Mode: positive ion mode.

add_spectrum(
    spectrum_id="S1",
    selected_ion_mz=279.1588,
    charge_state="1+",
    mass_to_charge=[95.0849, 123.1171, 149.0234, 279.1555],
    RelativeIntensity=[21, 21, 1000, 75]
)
[M+H]+ of C16H22O4; a weak lead is Dibutyl phthalate, CCCCOC(=O)c1ccccc1C(=O)OCCCC or something close to it. Likely class: Benzene and substituted derivatives. Estimated probability 0.52. Eluted at 25.1 min.
Structure candidates for C16H22O4 [M+H]+, most likely first: Dibutyl phthalate, CCCCOC(=O)c1ccccc1C(=O)OCCCC: 52%; Diisobutyl phthalate, CC(C)COC(=O)c1ccccc1C(=O)OCC(C)C: 7%; MEHP, CCCCC(CC)COC(=O)c1ccccc1C(=O)O: 5%; other: 36%
Peak formulas, by exact mass: 149.0234 = C8H5O3+ (loss of C8H18O)

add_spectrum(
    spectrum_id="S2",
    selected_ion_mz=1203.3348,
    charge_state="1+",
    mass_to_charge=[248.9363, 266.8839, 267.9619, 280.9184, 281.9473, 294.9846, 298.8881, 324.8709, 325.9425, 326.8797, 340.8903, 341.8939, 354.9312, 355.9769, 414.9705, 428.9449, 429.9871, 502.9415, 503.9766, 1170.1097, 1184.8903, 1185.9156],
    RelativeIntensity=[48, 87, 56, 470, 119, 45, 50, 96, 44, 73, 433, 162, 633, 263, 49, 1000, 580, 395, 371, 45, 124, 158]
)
Likely siloxane background ion. This scan alone may not settle the call. Estimated probability 0.93. Eluted at 25.6 min.

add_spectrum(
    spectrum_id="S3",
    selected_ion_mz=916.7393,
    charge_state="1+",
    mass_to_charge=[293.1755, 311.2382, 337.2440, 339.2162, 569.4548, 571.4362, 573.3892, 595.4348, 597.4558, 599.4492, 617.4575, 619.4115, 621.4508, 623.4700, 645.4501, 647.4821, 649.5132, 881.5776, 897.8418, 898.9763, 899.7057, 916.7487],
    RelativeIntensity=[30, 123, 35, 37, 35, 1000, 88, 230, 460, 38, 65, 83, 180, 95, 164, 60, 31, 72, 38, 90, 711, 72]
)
Ion formula probably C59H98NO6+. Likely class: Glycerolipids. Estimated probability 0.85. Eluted at 25.9 min.
Peak formulas, by exact mass: 311.2382 = C22H31O+; 571.4362 = C36H59O5+; 595.4348 = C38H59O5+; 597.4558 = C41H59NO2+•; 617.4575 = C41H61O4+; 621.4508 = C40H61O5+; 645.4501 = C42H61O5+; 916.7487 = C59H98NO6+ (precursor)

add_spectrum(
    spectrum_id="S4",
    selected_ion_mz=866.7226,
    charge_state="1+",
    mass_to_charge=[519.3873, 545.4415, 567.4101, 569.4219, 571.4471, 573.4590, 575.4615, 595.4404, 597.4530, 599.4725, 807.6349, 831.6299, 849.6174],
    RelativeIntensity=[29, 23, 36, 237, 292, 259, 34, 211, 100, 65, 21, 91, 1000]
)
Ion formula probably C55H96NO6+. Some main peaks are unassigned, so the spectrum may be mixed. Eluted at 25.8 min.

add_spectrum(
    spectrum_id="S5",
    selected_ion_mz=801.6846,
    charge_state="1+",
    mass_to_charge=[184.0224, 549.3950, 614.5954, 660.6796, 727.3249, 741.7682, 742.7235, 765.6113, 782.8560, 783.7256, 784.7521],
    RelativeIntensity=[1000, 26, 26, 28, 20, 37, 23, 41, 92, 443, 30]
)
Ion formula probably C46H94N2O6P+. This scan alone may not settle the call. Eluted at 24.8 min.

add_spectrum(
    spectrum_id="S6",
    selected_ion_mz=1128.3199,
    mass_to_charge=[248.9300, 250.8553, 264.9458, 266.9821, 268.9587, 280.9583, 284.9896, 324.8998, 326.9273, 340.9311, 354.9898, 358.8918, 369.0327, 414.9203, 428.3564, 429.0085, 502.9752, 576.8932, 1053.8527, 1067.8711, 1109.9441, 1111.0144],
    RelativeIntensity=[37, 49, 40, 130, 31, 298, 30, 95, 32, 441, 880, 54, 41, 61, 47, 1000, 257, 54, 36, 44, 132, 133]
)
Likely siloxane background ion. This scan alone may not settle the call. Estimated probability 0.91. Eluted at 25.3 min.

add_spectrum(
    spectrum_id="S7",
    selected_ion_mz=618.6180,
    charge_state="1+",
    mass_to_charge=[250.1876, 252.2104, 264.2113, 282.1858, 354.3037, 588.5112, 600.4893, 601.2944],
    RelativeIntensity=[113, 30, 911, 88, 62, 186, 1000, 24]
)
Ion formula C41H80NO2+; adduct and structure open. This scan alone may not settle the call. Some main peaks are unassigned, so the spectrum may be mixed. Eluted at 24.7 min.

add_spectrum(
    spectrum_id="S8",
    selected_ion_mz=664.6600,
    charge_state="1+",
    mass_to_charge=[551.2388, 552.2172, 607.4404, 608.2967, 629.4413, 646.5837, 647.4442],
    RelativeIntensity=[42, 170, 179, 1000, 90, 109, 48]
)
Ion formula C43H86NO3+; adduct and structure open. This scan alone may not settle the call. Some main peaks are unassigned, so the spectrum may be mixed. Eluted at 25.5 min.

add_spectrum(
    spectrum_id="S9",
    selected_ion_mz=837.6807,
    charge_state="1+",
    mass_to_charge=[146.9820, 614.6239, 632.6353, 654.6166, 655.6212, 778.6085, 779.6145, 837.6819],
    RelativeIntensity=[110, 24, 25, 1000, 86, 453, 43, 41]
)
Likely the lipid SM 42:1;O2 (C47H95N2O6P, [M+Na]+). Estimated probability 0.82. Eluted at 24.5 min.
Peak formulas, by exact mass: 146.9820 = C2H5NaO4P+; 778.6085 = C44H86NNaO6P+ (loss of C3H9N); 837.6819 = C47H95N2NaO6P+ (precursor)

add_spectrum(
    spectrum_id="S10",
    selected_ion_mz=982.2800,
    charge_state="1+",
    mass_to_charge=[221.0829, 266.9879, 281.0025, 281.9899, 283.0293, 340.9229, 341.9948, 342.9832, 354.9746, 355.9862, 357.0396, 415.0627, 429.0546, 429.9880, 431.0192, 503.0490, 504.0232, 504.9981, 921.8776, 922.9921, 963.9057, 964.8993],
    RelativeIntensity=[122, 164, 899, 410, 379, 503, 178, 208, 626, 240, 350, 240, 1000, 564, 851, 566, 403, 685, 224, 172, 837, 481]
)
Ion formula probably C43H52NO25+. This scan alone may not settle the call. Estimated probability 0.73. Eluted at 24.5 min.
Peak formulas, by exact mass: 221.0829 = C15H11NO+•; 281.0025 = C7H7NO11+•; 283.0293 = C8H11O11+; 341.9948 = C8H8NO14+; 355.9862 = C9H8O15+•; 429.9880 = C14H8NO15+; 504.0232 = C14H16O20+•

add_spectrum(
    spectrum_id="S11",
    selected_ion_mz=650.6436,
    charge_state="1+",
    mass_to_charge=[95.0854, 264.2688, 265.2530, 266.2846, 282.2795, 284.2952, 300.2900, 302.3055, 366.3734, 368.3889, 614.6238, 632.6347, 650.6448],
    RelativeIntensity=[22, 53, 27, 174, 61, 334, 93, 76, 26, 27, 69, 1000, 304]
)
Tentatively the lipid Cer 42:1;O2 (C42H83NO3, [M+H]+). Estimated probability 0.67. Eluted at 24.6 min.
Peak formulas, by exact mass: 264.2688 = C18H34N+; 266.2846 = C18H36N+; 282.2795 = C18H36NO+; 284.2952 = C18H38NO+; 300.2900 = C18H38NO2+; 302.3055 = C18H40NO2+; 614.6238 = C42H80NO+ (loss of 2 H2O); 632.6347 = C42H82NO2+ (loss of H2O); 650.6448 = C42H84NO3+ (precursor)

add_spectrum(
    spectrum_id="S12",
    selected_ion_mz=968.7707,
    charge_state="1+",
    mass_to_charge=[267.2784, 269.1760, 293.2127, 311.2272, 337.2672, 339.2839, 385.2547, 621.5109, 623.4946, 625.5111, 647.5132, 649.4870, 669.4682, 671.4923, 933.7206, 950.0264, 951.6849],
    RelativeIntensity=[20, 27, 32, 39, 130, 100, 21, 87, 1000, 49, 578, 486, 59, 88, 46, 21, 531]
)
Ion formula C63H102NO6+; adduct and structure open. Eluted at 26.1 min.

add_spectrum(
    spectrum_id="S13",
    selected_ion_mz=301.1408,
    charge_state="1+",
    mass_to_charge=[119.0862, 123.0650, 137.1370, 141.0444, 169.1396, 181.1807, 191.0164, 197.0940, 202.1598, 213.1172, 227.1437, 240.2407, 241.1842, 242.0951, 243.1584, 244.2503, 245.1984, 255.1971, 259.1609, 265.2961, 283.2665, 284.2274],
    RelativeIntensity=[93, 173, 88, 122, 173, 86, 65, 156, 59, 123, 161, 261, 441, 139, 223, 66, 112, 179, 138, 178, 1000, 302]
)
Ion formula C16H22NaO4+; adduct and structure open. This ion alone may not settle the call. Some main peaks are unassigned, so the spectrum may be mixed. Eluted at 24.9 min.

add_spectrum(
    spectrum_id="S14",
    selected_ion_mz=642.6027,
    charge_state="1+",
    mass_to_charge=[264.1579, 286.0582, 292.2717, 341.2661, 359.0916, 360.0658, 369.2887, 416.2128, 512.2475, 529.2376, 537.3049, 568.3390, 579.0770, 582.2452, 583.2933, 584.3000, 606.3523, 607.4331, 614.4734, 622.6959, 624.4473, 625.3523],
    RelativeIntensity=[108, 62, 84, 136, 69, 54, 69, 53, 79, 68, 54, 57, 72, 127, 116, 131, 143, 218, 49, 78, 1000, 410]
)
Ion formula probably C39H80NO5+. This scan alone may not settle the call. Eluted at 25.0 min.

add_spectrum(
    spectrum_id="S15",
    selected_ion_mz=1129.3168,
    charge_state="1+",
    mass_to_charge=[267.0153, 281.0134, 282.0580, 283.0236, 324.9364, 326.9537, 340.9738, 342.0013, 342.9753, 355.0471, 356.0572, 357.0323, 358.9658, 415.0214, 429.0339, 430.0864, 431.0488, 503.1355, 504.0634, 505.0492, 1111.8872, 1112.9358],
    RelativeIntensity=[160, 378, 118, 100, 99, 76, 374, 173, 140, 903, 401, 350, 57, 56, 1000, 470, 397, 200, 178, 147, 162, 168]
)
Likely siloxane background ion. This scan alone may not settle the call. Estimated probability 0.93. Eluted at 25.3 min.

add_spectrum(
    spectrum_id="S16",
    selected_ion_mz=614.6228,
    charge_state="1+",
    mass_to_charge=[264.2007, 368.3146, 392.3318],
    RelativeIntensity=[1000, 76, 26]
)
Ion formula C42H80NO+; adduct and structure open. This scan alone may not settle the call. Some main peaks are unassigned, so the spectrum may be mixed. Eluted at 25.2 min.

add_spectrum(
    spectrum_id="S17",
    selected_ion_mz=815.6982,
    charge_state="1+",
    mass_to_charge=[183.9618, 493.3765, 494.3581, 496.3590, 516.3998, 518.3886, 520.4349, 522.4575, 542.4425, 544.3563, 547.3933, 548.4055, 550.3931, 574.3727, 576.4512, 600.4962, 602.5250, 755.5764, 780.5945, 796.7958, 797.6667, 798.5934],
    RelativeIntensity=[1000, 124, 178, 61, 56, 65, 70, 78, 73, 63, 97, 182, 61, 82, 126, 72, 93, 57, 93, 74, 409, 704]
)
Ion formula C47H96N2O6P+; adduct and structure open. This scan alone may not settle the call. Some main peaks are unassigned, so the spectrum may be mixed. Eluted at 25.8 min.

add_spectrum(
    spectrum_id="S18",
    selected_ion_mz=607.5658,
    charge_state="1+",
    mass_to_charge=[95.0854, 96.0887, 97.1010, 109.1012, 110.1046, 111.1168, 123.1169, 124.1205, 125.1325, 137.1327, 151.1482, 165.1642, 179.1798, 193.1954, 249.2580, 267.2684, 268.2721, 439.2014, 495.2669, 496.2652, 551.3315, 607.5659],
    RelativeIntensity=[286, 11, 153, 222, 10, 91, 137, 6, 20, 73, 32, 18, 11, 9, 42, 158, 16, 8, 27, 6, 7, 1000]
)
Ion formula C39H75O4+; adduct and structure open. Likely class: Glycerolipids. Estimated probability 1.00. Eluted at 24.8 min.
Peak formulas, by exact mass: 95.0854 = C7H11+; 97.1010 = C7H13+; 109.1012 = C8H13+; 111.1168 = C8H15+; 123.1169 = C9H15+; 125.1325 = C9H17+; 137.1327 = C10H17+; 151.1482 = C11H19+; 165.1642 = C12H21+; 249.2580 = C18H33+; 267.2684 = C18H35O+; 607.5659 = C39H75O4+ (precursor)

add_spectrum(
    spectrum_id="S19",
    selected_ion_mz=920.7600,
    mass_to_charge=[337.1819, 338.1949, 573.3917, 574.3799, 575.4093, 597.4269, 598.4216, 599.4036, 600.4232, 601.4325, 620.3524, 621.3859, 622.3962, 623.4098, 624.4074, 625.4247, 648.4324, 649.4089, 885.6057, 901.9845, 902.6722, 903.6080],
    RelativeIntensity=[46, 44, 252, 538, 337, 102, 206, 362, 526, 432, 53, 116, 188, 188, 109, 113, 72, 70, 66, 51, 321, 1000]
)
Ion formula probably C59H100NO6+. What was isolated is the M+2 isotope of that ion. Eluted at 26.2 min.

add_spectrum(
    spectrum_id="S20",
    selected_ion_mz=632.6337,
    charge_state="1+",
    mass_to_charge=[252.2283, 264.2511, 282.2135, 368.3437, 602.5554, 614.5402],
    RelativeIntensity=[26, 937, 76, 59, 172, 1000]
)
Ion formula probably C42H82NO2+. This scan alone may not settle the call. Some main peaks are unassigned, so the spectrum may be mixed. Eluted at 25.1 min.

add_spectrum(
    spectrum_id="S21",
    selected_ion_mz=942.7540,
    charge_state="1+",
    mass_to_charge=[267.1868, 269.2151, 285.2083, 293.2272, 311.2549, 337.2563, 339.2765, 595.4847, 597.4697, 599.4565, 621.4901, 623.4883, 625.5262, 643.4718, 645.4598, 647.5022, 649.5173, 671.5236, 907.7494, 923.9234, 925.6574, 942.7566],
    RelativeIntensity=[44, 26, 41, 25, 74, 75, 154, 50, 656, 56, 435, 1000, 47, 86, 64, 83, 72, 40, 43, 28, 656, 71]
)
Ion formula C61H100NO6+; adduct and structure open. Eluted at 26.0 min.

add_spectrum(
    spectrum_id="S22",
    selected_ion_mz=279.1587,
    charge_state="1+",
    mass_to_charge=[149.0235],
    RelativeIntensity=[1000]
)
[M+H]+ of C16H22O4; a weak lead is Dibutyl phthalate, CCCCOC(=O)c1ccccc1C(=O)OCCCC or something close to it. Likely class: Benzene and substituted derivatives. Estimated probability 0.61. Eluted at 26.0 min.
Structure candidates for C16H22O4 [M+H]+, most likely first: Dibutyl phthalate, CCCCOC(=O)c1ccccc1C(=O)OCCCC: 61%; Diisobutyl phthalate, CC(C)COC(=O)c1ccccc1C(=O)OCC(C)C: 5%; MEHP, CCCCC(CC)COC(=O)c1ccccc1C(=O)O: 3%; other: 31%
Peak formulas, by exact mass: 149.0235 = C8H5O3+ (loss of C8H18O)

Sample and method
Sample origin: Homo sapiens
Instrument: LTQ Velos ETD
Clinical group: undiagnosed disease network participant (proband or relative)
Material: blood plasma
Method: LC-MS/MS lipidomics, positive mode
Title: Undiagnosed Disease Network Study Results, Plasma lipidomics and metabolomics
